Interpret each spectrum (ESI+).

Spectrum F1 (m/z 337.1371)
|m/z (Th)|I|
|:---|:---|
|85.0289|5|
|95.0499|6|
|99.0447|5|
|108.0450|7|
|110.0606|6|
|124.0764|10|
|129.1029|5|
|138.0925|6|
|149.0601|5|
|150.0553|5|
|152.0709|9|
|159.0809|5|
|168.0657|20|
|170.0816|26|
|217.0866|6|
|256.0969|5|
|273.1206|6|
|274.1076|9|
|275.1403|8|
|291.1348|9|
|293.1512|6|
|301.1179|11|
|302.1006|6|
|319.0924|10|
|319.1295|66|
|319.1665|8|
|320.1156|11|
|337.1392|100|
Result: Neutral losses: 2 H2O to 301.1179. Low-mass fragments fit 170.0816 C8H12NO3+, 152.0709 C8H10NO2+, 138.0925 C8H12NO+, 129.1029 C6H13N2O+, 124.0764 C7H10NO+, 110.0606 C6H8NO+, 108.0450 C6H6NO+, 99.0447 C5H7O2+, 95.0499 C6H7O+, 85.0289 C4H5O2+. No formula scored well. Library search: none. Retention time: 2.5 min.

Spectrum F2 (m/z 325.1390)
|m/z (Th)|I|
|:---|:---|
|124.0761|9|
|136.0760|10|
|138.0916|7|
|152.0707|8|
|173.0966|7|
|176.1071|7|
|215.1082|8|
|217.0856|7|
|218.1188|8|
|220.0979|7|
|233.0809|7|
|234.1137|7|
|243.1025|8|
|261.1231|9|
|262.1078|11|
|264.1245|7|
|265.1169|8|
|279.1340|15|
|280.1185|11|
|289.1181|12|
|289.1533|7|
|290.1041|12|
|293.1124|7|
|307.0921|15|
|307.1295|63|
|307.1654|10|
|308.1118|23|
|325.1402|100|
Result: Best ion formula, uncertain: C15H21N2O6+. Retention time: 2.6 min.
Annotated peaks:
- 124.0761 C7H10NO+
- 136.0760 C8H10NO+
- 138.0916 C8H12NO+
- 152.0707 C8H10NO2+
- 173.0966 C12H13O+
- 176.1071 C11H14NO+
- 215.1082 C14H15O2+
- 218.1188 C13H16NO2+
- 220.0979 C12H14NO3+
- 233.0809 C13H13O4+ loss of C2H8N2O2
- 234.1137 C13H16NO3+ loss of C2H5NO3
- 262.1078 C14H16NO4+ loss of CH5NO2
- 264.1245 C14H18NO4+ loss of CH3NO2
- 279.1340 C14H19N2O4+ loss of CH2O2
- 280.1185 C14H18NO5+ loss of CH3NO
- 290.1041 C15H16NO5+ loss of H2O + NH3
- 307.1295 C15H19N2O5+ loss of H2O
- 325.1402 precursor

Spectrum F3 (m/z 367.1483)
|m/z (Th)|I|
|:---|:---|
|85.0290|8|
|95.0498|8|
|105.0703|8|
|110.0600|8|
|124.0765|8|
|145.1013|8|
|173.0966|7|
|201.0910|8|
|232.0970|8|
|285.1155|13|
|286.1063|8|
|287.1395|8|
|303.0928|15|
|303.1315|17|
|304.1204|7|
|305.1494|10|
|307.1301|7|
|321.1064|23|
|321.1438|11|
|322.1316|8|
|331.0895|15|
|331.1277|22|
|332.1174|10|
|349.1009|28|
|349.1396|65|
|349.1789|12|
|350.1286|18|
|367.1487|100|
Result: Neutral losses: H2O to 349.1396, 2 H2O to 331.1277, CH2O2 to 321.1438, C2H6O to 321.1064. Low-mass fragments fit 145.1013 C11H13+, 124.0765 C7H10NO+, 105.0703 C8H9+, 95.0498 C6H7O+, 85.0290 C4H5O2+. No formula scored well. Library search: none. Retention time: 2.6 min.

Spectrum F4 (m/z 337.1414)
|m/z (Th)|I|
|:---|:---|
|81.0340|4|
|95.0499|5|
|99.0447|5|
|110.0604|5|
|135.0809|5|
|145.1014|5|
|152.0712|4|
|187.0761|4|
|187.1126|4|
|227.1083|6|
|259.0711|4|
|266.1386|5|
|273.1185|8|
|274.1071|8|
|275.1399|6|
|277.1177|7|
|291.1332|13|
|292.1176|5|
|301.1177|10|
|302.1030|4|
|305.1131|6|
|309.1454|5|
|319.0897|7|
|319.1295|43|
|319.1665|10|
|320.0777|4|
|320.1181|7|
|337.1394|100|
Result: The ion is C16H21N2O6+. Retention time: 2.6 min.

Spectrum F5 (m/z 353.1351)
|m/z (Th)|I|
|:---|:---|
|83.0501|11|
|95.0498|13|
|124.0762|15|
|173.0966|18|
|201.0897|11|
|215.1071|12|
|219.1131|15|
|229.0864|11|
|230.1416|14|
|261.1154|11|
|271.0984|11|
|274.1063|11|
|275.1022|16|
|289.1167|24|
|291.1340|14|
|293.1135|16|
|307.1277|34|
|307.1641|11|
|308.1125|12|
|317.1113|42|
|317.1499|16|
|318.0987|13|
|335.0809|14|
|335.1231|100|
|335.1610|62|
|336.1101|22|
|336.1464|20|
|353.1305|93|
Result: Best ion formula, uncertain: C16H21N2O7+. Retention time: 2.6 min.

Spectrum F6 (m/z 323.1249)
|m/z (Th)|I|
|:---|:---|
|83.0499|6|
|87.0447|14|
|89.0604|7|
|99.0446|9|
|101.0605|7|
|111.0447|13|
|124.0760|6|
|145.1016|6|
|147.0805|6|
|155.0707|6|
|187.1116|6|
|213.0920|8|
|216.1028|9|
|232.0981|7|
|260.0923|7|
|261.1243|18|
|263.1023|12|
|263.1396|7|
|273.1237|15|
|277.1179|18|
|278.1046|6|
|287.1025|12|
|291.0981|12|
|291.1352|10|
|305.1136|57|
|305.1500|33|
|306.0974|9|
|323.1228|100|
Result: Neutral losses: CH3NO to 278.1046. Low-mass fragments fit 155.0707 C8H11O3+, 145.1016 C11H13+, 124.0760 C7H10NO+, 111.0447 C6H7O2+, 101.0605 C5H9O2+, 99.0446 C5H7O2+, 89.0604 C4H9O2+, 87.0447 C4H7O2+, 83.0499 C5H7O+. No formula scored well. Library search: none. Retention time: 2.6 min.

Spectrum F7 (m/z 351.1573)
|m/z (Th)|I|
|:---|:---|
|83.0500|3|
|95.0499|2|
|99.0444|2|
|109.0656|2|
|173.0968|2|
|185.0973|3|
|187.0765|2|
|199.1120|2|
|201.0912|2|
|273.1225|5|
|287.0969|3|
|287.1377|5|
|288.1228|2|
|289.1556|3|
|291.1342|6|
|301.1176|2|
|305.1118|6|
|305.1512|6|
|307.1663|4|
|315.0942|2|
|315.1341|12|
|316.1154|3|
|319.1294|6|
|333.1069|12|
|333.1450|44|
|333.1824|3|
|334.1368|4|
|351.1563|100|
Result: Best ion formula, uncertain: C17H23N2O6+. Retention time: 2.6 min.
Annotated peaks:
- 83.0500 C5H7O+
- 95.0499 C6H7O+
- 99.0444 C5H7O2+
- 109.0656 C7H9O+
- 173.0968 C12H13O+
- 185.0973 C13H13O+
- 187.0765 C12H11O2+
- 199.1120 C14H15O+
- 201.0912 C13H13O2+
- 273.1225 C12H19NO6+•
- 287.1377 C13H21NO6+•
- 289.1556 C16H21N2O3+ loss of CH2O3
- 291.1342 C15H19N2O4+ loss of C2H4O2
- 305.1512 C16H21N2O4+ loss of CH2O2
- 307.1663 C16H23N2O4+ loss of CO2
- 315.1341 C17H19N2O4+ loss of 2 H2O
- 319.1294 C16H19N2O5+ loss of CH4O
- 333.1450 C17H21N2O5+ loss of H2O
- 351.1563 precursor

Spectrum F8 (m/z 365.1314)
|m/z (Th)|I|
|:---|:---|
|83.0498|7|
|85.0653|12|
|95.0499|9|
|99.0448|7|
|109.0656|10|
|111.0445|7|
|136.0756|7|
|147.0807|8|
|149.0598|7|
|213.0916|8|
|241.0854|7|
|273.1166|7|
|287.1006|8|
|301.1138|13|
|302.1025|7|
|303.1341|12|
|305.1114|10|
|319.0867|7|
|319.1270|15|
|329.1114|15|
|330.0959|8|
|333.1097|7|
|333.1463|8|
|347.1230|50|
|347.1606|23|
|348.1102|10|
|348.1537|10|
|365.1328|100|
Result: Neutral losses: H2O to 347.1230, 2 H2O to 329.1114, CH2O2 to 319.1270, C2H4O2 to 305.1114. Low-mass fragments fit 111.0445 C6H7O2+, 109.0656 C7H9O+, 99.0448 C5H7O2+, 95.0499 C6H7O+, 85.0653 C5H9O+, 83.0498 C5H7O+. No formula scored well. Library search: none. Retention time: 2.6 min.

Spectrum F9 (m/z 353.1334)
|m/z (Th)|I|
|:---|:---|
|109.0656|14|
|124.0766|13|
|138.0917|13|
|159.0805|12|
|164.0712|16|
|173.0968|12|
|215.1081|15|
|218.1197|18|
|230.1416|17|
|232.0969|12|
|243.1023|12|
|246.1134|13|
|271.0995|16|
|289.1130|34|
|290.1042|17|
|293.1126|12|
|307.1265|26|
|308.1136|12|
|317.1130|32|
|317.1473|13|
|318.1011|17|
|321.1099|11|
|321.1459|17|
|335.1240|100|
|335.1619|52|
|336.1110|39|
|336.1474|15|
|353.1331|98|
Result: Best ion formula, uncertain: C16H21N2O7+. Retention time: 2.6 min.
Annotated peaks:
- 109.0656 C7H9O+
- 124.0766 C7H10NO+
- 138.0917 C8H12NO+
- 159.0805 C11H11O+
- 164.0712 C9H10NO2+
- 173.0968 C12H13O+
- 215.1081 C14H15O2+
- 230.1416 C14H18N2O+•
- 232.0969 C13H14NO3+
- 243.1023 C15H15O3+
- 246.1134 C14H16NO3+
- 290.1042 C15H16NO5+ loss of CH5NO2
- 308.1136 C15H18NO6+ loss of CH3NO
- 321.1099 C15H17N2O6+ loss of CH4O
- 335.1240 C16H19N2O6+ loss of H2O
- 353.1331 precursor

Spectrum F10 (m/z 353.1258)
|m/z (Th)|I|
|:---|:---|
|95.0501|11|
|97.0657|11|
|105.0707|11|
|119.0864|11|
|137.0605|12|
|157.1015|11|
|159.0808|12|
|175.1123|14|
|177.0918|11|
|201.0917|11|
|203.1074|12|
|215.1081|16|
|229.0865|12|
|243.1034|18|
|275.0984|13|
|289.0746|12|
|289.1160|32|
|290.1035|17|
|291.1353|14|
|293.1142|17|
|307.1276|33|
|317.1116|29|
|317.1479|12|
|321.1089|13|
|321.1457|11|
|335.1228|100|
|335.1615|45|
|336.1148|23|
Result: Likely calcium adduct ion: CaC17H24NO3Na+. Retention time: 2.7 min.

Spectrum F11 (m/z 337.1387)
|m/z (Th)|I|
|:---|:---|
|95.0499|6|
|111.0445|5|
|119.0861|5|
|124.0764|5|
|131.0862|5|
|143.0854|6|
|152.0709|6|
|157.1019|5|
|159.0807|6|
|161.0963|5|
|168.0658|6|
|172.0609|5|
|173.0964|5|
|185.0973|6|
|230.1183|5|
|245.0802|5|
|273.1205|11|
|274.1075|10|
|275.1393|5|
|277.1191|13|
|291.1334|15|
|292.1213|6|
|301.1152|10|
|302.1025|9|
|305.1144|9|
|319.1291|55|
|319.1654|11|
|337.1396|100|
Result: Best ion formula, uncertain: C16H21N2O6+. A better scan would help confirm this. Retention time: 2.7 min.
Annotated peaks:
- 95.0499 C6H7O+
- 111.0445 C6H7O2+
- 119.0861 C9H11+
- 124.0764 C7H10NO+
- 131.0862 C10H11+
- 143.0854 C11H11+
- 152.0709 C8H10NO2+
- 157.1019 C12H13+
- 159.0807 C11H11O+
- 161.0963 C11H13O+
- 168.0658 C8H10NO3+
- 172.0609 C7H10NO4+
- 173.0964 C12H13O+
- 185.0973 C13H13O+
- 230.1183 C14H16NO2+
- 274.1075 C15H16NO4+ loss of CH5NO2
- 275.1393 C15H19N2O3+ loss of CH2O3
- 277.1191 C14H17N2O4+ loss of C2H4O2
- 302.1025 C16H16NO5+ loss of H2O + NH3
- 305.1144 C15H17N2O5+ loss of CH4O
- 319.1291 C16H19N2O5+ loss of H2O
- 337.1396 precursor

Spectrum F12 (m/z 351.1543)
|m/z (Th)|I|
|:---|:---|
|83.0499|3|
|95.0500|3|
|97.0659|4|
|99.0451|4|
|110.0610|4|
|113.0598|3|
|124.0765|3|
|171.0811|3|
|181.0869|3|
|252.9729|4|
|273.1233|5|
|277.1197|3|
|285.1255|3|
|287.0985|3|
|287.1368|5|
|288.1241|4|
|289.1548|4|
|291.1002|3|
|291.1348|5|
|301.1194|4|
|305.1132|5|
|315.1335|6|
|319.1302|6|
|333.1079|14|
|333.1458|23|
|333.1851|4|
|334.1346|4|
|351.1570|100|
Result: Best ion formula, uncertain: C17H23N2O6+. Retention time: 2.7 min.
Annotated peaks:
- 83.0499 C5H7O+
- 95.0500 C6H7O+
- 97.0659 C6H9O+
- 99.0451 C5H7O2+
- 110.0610 C6H8NO+
- 113.0598 C6H9O2+
- 124.0765 C7H10NO+
- 171.0811 C12H11O+
- 181.0869 C10H13O3+
- 277.1197 C14H17N2O4+ loss of C3H6O2
- 285.1255 C16H17N2O3+ loss of CH6O3
- 287.1368 C13H21NO6+•
- 288.1241 C16H18NO4+ loss of CH5NO2
- 289.1548 C16H21N2O3+ loss of CH2O3
- 291.1348 C15H19N2O4+ loss of C2H4O2
- 301.1194 C16H17N2O4+ loss of CH6O2
- 319.1302 C16H19N2O5+ loss of CH4O
- 333.1458 C17H21N2O5+ loss of H2O
- 351.1570 precursor

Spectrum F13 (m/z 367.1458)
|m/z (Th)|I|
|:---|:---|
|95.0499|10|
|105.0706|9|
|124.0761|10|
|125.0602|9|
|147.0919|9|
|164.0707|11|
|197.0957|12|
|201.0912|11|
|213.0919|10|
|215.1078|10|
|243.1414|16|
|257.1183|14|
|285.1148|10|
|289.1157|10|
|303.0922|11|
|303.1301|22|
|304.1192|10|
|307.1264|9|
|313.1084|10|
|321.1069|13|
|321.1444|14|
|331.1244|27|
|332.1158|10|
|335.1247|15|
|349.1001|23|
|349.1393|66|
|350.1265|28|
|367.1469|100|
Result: Reads as metal adduct ion. Retention time: 2.7 min.

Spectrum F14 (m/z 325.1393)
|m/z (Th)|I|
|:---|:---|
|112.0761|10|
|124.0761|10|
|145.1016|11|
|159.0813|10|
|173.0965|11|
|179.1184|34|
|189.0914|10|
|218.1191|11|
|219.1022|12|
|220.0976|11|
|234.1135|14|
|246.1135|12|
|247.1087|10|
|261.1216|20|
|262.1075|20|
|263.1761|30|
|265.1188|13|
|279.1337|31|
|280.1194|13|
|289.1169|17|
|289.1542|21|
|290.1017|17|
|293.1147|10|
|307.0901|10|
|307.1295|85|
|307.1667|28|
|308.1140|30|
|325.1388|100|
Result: Neutral losses: NH3 to 308.1140, H2O to 307.1295, CH3NO to 280.1194, CH2O2 to 279.1337. Low-mass fragments fit 145.1016 C11H13+, 124.0761 C7H10NO+, 112.0761 C6H10NO+. No formula scored well. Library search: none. Retention time: 2.7 min.

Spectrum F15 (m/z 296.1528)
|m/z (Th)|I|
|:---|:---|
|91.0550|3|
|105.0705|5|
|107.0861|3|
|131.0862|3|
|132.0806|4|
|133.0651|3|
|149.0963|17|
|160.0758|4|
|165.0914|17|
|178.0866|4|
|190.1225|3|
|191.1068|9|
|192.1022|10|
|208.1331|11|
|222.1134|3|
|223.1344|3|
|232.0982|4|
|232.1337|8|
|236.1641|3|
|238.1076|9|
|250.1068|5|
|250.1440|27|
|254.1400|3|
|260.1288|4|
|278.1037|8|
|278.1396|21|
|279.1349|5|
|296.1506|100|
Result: Low-mass fragments fit 131.0862 C10H11+, 107.0861 C8H11+, 105.0705 C8H9+, 91.0550 C7H7+. No formula scored well. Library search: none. Retention time: 2.8 min.

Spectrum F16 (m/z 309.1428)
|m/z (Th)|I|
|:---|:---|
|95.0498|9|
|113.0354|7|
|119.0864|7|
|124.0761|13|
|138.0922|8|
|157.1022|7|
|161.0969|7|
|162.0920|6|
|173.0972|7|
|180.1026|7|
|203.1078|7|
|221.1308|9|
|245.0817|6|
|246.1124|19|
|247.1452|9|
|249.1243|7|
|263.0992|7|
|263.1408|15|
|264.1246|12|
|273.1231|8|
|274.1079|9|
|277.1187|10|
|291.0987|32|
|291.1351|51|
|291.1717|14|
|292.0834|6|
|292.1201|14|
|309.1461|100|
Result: Neutral losses: 2 H2O to 273.1231. Low-mass fragments fit 157.1022 C12H13+, 138.0922 C8H12NO+, 124.0761 C7H10NO+, 119.0864 C9H11+, 113.0354 C4H5N2O2+, 95.0498 C6H7O+. No formula scored well. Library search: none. Retention time: 2.8 min.

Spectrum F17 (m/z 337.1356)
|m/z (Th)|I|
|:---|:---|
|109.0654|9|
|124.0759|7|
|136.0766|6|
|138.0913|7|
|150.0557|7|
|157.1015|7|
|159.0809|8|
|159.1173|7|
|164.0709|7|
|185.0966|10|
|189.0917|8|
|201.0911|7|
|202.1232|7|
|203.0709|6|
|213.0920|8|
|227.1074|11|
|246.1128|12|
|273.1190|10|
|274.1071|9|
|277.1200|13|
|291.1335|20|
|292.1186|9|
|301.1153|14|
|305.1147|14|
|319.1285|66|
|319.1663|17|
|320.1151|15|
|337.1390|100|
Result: Neutral losses: 2 H2O to 301.1153. Low-mass fragments fit 159.1173 C12H15+, 157.1015 C12H13+, 136.0766 C8H10NO+, 124.0759 C7H10NO+, 109.0654 C7H9O+. No formula scored well. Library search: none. Retention time: 2.8 min.

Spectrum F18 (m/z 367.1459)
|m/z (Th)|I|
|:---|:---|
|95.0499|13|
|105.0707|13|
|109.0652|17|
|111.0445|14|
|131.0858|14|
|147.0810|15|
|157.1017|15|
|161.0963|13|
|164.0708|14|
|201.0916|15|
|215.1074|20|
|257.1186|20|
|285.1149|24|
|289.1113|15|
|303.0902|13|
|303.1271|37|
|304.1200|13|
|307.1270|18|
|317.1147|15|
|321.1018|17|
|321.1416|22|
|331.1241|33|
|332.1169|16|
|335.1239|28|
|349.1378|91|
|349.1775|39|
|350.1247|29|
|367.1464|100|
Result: Neutral losses: CH2O2 to 321.1416. Low-mass fragments fit 157.1017 C12H13+, 131.0858 C10H11+, 111.0445 C6H7O2+, 109.0652 C7H9O+, 105.0707 C8H9+, 95.0499 C6H7O+. No formula scored well. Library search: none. Retention time: 2.8 min.

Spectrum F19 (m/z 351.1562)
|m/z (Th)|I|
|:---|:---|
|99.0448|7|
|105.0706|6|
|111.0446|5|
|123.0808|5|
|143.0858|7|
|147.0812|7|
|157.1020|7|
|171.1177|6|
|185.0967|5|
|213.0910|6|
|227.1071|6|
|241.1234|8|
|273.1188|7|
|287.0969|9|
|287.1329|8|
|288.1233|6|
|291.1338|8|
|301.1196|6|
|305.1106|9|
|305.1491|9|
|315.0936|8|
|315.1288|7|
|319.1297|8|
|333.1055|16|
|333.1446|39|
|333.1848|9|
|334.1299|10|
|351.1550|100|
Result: Best ion formula, uncertain: C17H23N2O6+. A better scan would help confirm this. Retention time: 2.8 min.
Annotated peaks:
- 99.0448 C5H7O2+
- 105.0706 C8H9+
- 111.0446 C6H7O2+
- 123.0808 C8H11O+
- 143.0858 C11H11+
- 147.0812 C10H11O+
- 157.1020 C12H13+
- 171.1177 C13H15+
- 185.0967 C13H13O+
- 213.0910 C14H13O2+
- 227.1071 C15H15O2+
- 241.1234 C16H17O2+
- 288.1233 C16H18NO4+ loss of CH5NO2
- 301.1196 C16H17N2O4+ loss of CH6O2
- 319.1297 C16H19N2O5+ loss of CH4O
- 333.1446 C17H21N2O5+ loss of H2O
- 334.1299 C17H20NO6+ loss of NH3
- 351.1550 precursor

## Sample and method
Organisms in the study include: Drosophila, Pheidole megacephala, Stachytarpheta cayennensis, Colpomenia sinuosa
Instrument: Q Exactive
This injection: extract: methanol (100%); method: C18 reverse phase, positive mode, Q Exactive; material: seawater dissolved organic matter; latitude and longitude as deposited: 21.64 N, 158.07 W
Title: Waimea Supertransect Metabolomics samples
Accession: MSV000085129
